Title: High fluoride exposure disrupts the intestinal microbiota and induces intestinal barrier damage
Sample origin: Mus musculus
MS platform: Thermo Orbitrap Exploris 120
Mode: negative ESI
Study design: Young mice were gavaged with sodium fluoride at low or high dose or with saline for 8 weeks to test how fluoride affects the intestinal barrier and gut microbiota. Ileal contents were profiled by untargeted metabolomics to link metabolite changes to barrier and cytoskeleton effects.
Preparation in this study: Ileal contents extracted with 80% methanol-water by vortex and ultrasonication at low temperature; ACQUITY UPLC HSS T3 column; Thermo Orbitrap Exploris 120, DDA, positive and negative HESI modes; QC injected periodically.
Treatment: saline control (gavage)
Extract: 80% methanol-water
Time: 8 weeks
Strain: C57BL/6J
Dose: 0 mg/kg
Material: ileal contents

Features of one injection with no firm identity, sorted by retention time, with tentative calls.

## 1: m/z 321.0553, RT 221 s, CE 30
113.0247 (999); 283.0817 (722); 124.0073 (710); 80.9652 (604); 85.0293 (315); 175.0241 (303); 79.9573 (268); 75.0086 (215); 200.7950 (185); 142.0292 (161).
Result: [M+Cl]- of C13H16O7; a weak lead is P-cresol glucuronide, Cc1ccc(OC2OC(C(=O)O)C(O)C(O)C2O)cc1 or something close to it. The selected precursor is its M+2 isotope peak. (p = 0.55)

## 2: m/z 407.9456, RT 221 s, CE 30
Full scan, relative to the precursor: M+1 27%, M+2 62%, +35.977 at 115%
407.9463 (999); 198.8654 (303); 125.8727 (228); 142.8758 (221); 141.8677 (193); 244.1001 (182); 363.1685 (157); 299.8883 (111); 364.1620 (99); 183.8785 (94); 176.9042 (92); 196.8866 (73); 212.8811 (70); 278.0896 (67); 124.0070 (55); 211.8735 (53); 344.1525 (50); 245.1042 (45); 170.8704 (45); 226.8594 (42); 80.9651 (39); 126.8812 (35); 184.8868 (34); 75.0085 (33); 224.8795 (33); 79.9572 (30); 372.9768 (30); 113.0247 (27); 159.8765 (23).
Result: Reads as inorganic or metal-containing ion. (p = 0.80)

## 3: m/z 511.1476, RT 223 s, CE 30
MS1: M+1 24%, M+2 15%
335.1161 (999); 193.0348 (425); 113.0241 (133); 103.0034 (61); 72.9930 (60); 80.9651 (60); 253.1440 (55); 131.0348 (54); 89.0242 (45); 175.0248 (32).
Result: Neutral losses: C6H8O6 to 335.1161. Tentative formulas, best first: C20H31O13S- (85% of fragment height). Assuming C20H31O13S-: fragment formulas: 335.1161 C14H23O7S-, 253.1440 C14H21O4-, 193.0348 C6H9O7-, 131.0348 C5H7O4-, 113.0241 C5H5O3-, 103.0034 C3H3O4-, 89.0242 C3H5O3-, 80.9651 HO3S-, 72.9930 C2HO3-.

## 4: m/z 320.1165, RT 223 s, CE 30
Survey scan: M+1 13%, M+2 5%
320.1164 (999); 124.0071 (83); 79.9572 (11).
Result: C13H22NO6S-; most likely C13H23NO6S as [M-H]-. No structure assigned. (p = 0.88).
Annotated peaks: 320.1164 precursor | 124.0071 C2H6NO3S-

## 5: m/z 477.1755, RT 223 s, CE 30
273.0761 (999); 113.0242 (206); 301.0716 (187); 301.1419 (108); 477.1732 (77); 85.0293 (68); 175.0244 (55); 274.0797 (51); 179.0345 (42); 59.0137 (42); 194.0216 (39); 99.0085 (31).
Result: C24H29O10-; most likely C24H30O10 as [M-H]-. No structure assigned. (p = 0.84) The spectrum may be mixed.
Annotated peaks: 477.1732 precursor | 301.0716 C16H13O6- | 273.0761 C15H13O5- | 179.0345 C9H7O4- | 175.0244 C6H7O6- | 113.0242 C5H5O3- | 85.0293 C4H5O2- | 59.0137 C2H3O2-

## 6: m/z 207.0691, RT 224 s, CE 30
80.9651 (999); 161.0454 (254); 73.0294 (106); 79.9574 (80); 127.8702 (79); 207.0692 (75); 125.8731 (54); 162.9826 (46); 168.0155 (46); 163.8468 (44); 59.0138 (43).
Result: Tentative formulas, best first: C8H15O4S- (50% of fragment height). Top candidate: [M-H]- of C8H16O4S. Assuming C8H15O4S-: fragment formulas: 80.9651 HO3S-, 73.0294 C3H5O2-, 59.0138 C2H3O2-. The spectrum may be mixed.

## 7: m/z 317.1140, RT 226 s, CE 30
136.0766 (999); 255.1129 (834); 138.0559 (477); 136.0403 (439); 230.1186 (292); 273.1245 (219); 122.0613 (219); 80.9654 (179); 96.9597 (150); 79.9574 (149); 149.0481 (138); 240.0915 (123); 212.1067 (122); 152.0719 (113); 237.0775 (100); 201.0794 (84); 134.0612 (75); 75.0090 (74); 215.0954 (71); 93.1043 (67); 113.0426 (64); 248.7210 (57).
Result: Neutral losses: CO2 to 273.1245. Tentative formulas, best first: C16H17N2O5- (66% of fragment height). Top candidate: [M-H]- of C16H18N2O5. Assuming C16H17N2O5-: assigned ions: 273.1245 C15H17N2O3-, 255.1129 C15H15N2O2-, 230.1186 C14H16NO2-, 212.1067 C14H14NO-, 152.0719 C8H10NO2-, 138.0559 C7H8NO2-, 136.0766 C8H10NO-, 136.0403 C7H6NO2-, 134.0612 C8H8NO-, 122.0613 C7H8NO-, 75.0090 C2H3O3-.

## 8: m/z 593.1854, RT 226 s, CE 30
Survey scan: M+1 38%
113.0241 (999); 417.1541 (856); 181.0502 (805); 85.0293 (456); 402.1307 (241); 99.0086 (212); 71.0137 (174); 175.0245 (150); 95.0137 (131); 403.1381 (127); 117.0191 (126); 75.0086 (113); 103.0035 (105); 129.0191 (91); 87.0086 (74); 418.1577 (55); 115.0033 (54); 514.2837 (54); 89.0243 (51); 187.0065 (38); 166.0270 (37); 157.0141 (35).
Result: Tentative composition C28H33O14-. (p = 0.57).
Annotated peaks: 417.1541 C22H25O8- | 403.1381 C21H23O8- | 402.1307 C21H22O8-• | 181.0502 C9H9O4- | 175.0245 C6H7O6- | 129.0191 C5H5O4- | 117.0191 C4H5O4- | 115.0033 C4H3O4- | 113.0241 C5H5O3- | 103.0035 C3H3O4- | 99.0086 C4H3O3- | 95.0137 C5H3O2- | 89.0243 C3H5O3- | 87.0086 C3H3O3- | 85.0293 C4H5O2- | 75.0086 C2H3O3- | 71.0137 C3H3O2-

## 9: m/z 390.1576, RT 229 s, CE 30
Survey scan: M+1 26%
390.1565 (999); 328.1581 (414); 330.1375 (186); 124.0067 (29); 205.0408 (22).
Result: Neutral losses: C2H4O2 to 330.1375. Tentative formulas, best first: C19H25N3O4P- (81% of fragment height). Top candidate: [M-H]- of C19H26N3O4P.

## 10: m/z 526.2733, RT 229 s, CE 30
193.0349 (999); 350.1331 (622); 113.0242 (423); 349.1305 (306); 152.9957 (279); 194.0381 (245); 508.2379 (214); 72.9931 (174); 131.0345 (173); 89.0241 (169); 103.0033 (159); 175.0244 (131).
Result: Unassigned. The spectrum may be mixed.

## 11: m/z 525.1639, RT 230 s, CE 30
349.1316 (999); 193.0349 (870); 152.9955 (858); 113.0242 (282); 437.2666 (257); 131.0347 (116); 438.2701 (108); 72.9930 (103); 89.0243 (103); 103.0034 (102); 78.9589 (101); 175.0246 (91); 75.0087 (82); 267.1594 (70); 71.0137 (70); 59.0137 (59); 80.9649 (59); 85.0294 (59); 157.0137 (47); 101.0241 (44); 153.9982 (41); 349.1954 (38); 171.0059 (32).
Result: Neutral losses: C6H8O6 to 349.1316. The spectrum may be mixed.

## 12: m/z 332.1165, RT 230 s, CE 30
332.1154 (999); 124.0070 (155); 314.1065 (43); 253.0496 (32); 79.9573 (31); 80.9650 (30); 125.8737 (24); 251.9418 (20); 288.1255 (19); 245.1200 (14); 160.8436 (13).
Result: C14H22NO6S-; most likely C14H23NO6S as [M-H]-. No structure assigned. A better scan would help confirm this. (p = 0.83).
Annotated peaks: 332.1154 precursor | 314.1065 C14H20NO5S- | 124.0070 C2H6NO3S- | 80.9650 HO3S-

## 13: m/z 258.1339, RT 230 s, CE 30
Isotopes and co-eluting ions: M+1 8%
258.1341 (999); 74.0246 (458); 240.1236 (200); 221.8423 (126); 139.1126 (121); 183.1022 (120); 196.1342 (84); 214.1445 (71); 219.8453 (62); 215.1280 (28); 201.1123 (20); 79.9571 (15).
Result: Tentatively 10-(carboxymethylamino)-10-oxodecanoic acid, O=C(O)CCCCCCCCC(=O)NCC(=O)O (C12H21NO5, [M-H]-). (p = 0.67).
Annotated peaks: 258.1341 precursor | 240.1236 C12H18NO4- | 215.1280 C11H19O4- | 214.1445 C11H20NO3- | 201.1123 C10H17O4- | 196.1342 C11H18NO2- | 183.1022 C10H15O3- | 139.1126 C9H15O- | 74.0246 C2H4NO2-
Possible structures for C12H21NO5 [M-H]- (probability): 10-(carboxymethylamino)-10-oxodecanoic acid, O=C(O)CCCCCCCCC(=O)NCC(=O)O 67% | other 33%

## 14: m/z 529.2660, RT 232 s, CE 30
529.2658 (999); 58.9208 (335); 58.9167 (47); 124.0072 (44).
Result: Tentative composition C26H42NO8S-. The selected precursor is its M+1 isotope peak.

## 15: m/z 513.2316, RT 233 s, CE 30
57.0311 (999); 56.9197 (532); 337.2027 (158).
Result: The ion is C25H37O11-. A better scan would help confirm this. The spectrum may be mixed.

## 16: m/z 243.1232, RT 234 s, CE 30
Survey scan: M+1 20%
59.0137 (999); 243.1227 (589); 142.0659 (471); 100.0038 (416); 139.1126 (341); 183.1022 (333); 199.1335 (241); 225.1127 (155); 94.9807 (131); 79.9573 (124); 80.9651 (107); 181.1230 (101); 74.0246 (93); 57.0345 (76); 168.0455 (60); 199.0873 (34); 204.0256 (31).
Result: The ion is C12H19O5-. A better scan would help confirm this. (p = 0.97).
Annotated peaks: 243.1227 precursor | 225.1127 C12H17O4- | 199.1335 C11H19O3- | 183.1022 C10H15O3- | 181.1230 C11H17O2- | 139.1126 C9H15O- | 59.0137 C2H3O2- | 57.0345 C3H5O-
